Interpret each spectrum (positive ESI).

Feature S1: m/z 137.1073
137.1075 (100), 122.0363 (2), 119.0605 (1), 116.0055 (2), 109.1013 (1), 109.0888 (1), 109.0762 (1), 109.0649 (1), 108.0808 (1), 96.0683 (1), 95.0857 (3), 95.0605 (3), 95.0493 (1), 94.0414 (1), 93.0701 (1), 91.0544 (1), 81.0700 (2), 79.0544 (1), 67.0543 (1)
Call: Ion C8H13N2+, likely [M+H]+ of C8H12N2; structure open. tR 3.3 min.
Annotated peaks: 67.0543 = C5H7+ loss of C3H6N2; 79.0544 = C6H7+ loss of C2H6N2; 81.0700 = C6H9+ loss of C2H4N2; 91.0544 = C7H7+ loss of CH6N2; 93.0701 = C7H9+ loss of CH4N2; 95.0605 = C5H7N2+ loss of C3H6; 95.0857 = C7H11+ loss of CH2N2; 108.0808 = C7H10N+ loss of CH3N; 109.0762 = C6H9N2+ loss of C2H4; 137.1075 = C8H13N2+ (precursor)

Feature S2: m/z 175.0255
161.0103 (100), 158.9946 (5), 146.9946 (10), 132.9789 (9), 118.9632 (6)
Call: Likely calcium adduct ion: CaC3H12O4Na+. tR 3.5 min.

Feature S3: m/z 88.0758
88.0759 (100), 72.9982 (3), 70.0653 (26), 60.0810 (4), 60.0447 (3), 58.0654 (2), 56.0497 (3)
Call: Ion formula C4H10NO+; adduct and structure open. This scan alone may not settle the call. tR 3.5 min.
Annotated peaks: 56.0497 = C3H6N+ loss of CH4O; 58.0654 = C3H8N+ loss of CH2O; 60.0447 = C2H6NO+ loss of C2H4; 60.0810 = C3H10N+ loss of CO; 70.0653 = C4H8N+ loss of H2O; 88.0759 = C4H10NO+ (precursor)

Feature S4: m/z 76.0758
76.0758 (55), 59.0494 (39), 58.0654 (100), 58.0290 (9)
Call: Ion C3H10NO+, likely [M+H]+ of C3H9NO; structure open. tR 3.7 min.
Annotated peaks: 58.0654 = C3H8N+ loss of H2O; 59.0494 = C3H7O+ loss of NH3; 76.0758 = C3H10NO+ (precursor)
Structure candidates for C3H9NO [M+H]+, most likely first: 34% Alaninol, CC(N)CO; 6% 3-Amino-1-propanol, NCCCO; 4% 1-Amino-2-propanol, CC(O)CN; 56% not listed

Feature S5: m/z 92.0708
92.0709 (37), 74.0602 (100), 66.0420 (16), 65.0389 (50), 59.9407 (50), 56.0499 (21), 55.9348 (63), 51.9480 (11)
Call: Ion C3H10NO2+, likely [M+H]+ of C3H9NO2; structure open. tR 3.7 min.

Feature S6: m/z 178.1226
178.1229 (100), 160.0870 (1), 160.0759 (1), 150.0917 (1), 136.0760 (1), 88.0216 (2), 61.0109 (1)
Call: Tentative composition C11H16NO+. tR 3.9 min.

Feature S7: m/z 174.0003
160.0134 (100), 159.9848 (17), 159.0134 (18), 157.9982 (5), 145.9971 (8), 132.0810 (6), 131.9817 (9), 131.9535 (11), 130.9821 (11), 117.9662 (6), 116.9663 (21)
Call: Neutral losses: C3H6 to 131.9535. Formula: undetermined. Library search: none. tR 3.9 min.

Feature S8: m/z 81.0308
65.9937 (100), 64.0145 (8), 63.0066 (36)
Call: Tentative composition C3H6NaO+. Another ion of the same compound would help confirm this. tR 4.0 min.

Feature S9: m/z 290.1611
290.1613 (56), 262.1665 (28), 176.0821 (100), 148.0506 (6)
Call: Ion C14H20N5O2+, likely [M+H]+ of C14H19N5O2; structure open. tR 4.1 min.
Annotated peaks: 148.0506 = C7H6N3O+; 176.0821 = C9H10N3O+; 262.1665 = C13H20N5O+ loss of CO; 290.1613 = C14H20N5O2+ (precursor)
Structure candidates for C14H19N5O2 [M+H]+, most likely first: 14% O=CN1CCN(C(=O)c2cnc(N3CCCC3)nc2)CC1; 86% not listed

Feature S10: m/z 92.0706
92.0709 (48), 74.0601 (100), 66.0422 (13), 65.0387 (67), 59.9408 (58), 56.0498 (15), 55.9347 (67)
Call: Ion C3H10NO2+, likely [M+H]+ of C3H9NO2; structure open. tR 4.5 min.

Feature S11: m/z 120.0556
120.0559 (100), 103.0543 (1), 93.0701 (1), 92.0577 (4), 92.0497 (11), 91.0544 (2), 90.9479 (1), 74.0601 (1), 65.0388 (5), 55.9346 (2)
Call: Ion formula C6H6N3+; adduct and structure open. tR 4.7 min.

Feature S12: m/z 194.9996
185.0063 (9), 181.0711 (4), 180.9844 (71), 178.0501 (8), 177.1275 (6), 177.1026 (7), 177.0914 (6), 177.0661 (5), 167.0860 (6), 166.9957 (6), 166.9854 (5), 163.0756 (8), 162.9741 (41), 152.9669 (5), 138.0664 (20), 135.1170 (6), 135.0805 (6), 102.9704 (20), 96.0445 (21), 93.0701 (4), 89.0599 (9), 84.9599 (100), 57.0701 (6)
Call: Reads as inorganic or metal-containing ion. tR 5.0 min.

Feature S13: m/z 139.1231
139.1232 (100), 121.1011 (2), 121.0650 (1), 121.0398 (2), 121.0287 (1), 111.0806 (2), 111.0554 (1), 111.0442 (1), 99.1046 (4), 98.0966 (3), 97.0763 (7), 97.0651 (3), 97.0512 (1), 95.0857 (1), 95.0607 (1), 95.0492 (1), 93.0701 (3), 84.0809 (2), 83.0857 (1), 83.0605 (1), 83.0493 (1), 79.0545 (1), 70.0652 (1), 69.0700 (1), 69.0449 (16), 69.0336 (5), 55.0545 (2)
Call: Ion C8H15N2+, likely [M+H]+ of C8H14N2; structure open. tR 5.2 min.
Annotated peaks: 55.0545 = C4H7+ loss of C4H8N2; 69.0449 = C3H5N2+ loss of C5H10; 69.0700 = C5H9+ loss of C3H6N2; 70.0652 = C4H8N+ loss of C4H7N; 79.0545 = C6H7+ loss of C2H8N2; 83.0605 = C4H7N2+ loss of C4H8; 83.0857 = C6H11+ loss of C2H4N2; 84.0809 = C5H10N+ loss of C3H5N; 93.0701 = C7H9+ loss of CH6N2; 95.0607 = C5H7N2+ loss of C3H8; 95.0857 = C7H11+ loss of CH4N2; 97.0763 = C5H9N2+ loss of C3H6; 98.0966 = C6H12N+ loss of C2H3N; 139.1232 = C8H15N2+ (precursor)

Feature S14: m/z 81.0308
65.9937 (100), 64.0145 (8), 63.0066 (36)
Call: Tentative composition C3H6NaO+. Another ion of the same compound would help confirm this. tR 5.4 min.

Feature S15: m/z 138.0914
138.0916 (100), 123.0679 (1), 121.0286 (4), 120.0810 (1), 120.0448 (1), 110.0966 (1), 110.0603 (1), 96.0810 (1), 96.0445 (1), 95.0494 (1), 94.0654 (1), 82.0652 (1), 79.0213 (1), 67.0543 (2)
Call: Ion formula C8H12NO+; adduct and structure open. tR 5.5 min.
Annotated peaks: 67.0543 = C5H7+ loss of C3H5NO; 82.0652 = C5H8N+ loss of C3H4O; 94.0654 = C6H8N+ loss of C2H4O; 95.0494 = C6H7O+ loss of C2H5N; 96.0445 = C5H6NO+ loss of C3H6; 96.0810 = C6H10N+ loss of C2H2O; 110.0603 = C6H8NO+ loss of C2H4; 110.0966 = C7H12N+ loss of CO; 120.0810 = C8H10N+ loss of H2O; 123.0679 = C7H9NO+•; 138.0916 = C8H12NO+ (precursor)

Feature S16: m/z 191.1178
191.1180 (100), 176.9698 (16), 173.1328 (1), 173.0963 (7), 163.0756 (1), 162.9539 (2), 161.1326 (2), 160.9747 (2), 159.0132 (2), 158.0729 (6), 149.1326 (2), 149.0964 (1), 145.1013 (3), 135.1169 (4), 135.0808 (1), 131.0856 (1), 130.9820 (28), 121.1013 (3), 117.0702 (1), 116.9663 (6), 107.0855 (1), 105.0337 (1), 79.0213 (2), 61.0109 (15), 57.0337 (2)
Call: Small ions: 149.0964 C10H13O+, 145.1013 C11H13+, 135.1169 C10H15+, 121.1013 C9H13+, 57.0337 C3H5O+. Formula: undetermined. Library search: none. tR 5.6 min.

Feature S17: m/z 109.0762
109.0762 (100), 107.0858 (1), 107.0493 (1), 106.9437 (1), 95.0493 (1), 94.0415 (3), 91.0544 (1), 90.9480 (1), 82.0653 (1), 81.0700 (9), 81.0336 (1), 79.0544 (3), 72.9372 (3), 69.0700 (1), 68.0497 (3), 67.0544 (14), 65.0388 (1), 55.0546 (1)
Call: Ion C6H9N2+, likely [M+H]+ of C6H8N2; structure open. tR 5.9 min.

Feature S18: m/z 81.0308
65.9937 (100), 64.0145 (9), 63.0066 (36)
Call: Tentative composition C3H6NaO+. Another ion of the same compound would help confirm this. tR 6.6 min.

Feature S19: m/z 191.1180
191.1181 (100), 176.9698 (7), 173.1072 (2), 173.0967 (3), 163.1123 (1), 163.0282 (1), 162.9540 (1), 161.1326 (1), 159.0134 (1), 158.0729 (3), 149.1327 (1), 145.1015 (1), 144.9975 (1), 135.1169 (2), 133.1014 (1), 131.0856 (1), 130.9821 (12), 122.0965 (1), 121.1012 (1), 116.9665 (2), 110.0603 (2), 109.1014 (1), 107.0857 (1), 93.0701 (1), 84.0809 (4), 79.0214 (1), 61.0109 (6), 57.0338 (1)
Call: Neutral losses: H2O to 173.1072. Small ions: 173.1072 C11H13N2+, 163.1123 C11H15O+, 145.1015 C11H13+, 135.1169 C10H15+, 133.1014 C10H13+, 131.0856 C10H11+, 122.0965 C8H12N+, 121.1012 C9H13+, 110.0603 C6H8NO+, 109.1014 C8H13+, 107.0857 C8H11+, 93.0701 C7H9+, 84.0809 C5H10N+, 57.0338 C3H5O+. Formula: undetermined. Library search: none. tR 6.6 min.

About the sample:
Mass spectrometer: Q Exactive HF
Setting: river, Luxembourg monitoring
Material: river surface water
Method: LC-HRMS Q Exactive HF, positive mode
Extract: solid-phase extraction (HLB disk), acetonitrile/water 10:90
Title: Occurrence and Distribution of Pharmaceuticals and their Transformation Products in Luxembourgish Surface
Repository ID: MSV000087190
